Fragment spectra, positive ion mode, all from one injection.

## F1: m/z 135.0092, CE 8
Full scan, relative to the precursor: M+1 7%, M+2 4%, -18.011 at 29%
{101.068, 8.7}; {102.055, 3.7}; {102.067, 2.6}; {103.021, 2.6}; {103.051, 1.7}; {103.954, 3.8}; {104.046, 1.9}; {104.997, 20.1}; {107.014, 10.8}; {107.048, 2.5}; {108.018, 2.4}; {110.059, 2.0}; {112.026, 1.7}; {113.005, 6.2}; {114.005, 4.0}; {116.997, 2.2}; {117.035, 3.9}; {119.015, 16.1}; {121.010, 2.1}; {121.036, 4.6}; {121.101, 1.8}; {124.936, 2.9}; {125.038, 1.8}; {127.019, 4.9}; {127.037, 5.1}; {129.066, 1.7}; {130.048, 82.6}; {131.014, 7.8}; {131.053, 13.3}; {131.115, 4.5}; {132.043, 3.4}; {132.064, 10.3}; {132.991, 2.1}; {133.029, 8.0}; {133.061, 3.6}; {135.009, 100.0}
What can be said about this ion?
Tentative composition C4H7O3S+. Possibly formed in the source. tR 10.8 min.

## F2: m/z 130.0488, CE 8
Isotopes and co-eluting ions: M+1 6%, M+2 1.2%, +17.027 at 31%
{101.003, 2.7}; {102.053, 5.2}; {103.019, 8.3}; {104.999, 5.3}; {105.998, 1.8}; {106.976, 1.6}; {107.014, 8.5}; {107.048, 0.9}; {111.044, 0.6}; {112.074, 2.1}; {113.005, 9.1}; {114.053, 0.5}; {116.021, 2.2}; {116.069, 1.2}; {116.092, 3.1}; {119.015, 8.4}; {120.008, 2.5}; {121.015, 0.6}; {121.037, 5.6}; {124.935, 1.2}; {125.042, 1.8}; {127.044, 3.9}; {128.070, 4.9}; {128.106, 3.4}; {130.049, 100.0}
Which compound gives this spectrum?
Tentative composition C5H8NO3+. This scan alone may not settle the call. tR 10.8 min.

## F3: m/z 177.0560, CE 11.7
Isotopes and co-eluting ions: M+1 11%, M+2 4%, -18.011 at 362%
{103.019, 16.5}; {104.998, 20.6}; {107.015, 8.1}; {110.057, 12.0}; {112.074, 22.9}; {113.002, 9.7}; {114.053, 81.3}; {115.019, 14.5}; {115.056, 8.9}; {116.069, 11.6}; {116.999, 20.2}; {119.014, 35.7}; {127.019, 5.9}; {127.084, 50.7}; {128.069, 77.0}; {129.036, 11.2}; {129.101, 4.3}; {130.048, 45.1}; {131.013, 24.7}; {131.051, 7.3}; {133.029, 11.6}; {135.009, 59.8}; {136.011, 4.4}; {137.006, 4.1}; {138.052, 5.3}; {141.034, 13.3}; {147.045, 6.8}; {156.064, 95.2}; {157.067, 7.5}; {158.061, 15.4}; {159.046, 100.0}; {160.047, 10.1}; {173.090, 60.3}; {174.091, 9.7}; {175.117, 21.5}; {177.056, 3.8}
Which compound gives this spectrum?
Reads as iron adduct ion (FeC6H17O2+). This scan alone may not settle the call. tR 10.8 min.

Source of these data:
Species: Homo sapiens
MS platform: Agilent 6550 QTOF
Material: follicular fluid
Method: HILIC positive mode
Clinical group: unexplained infertility
This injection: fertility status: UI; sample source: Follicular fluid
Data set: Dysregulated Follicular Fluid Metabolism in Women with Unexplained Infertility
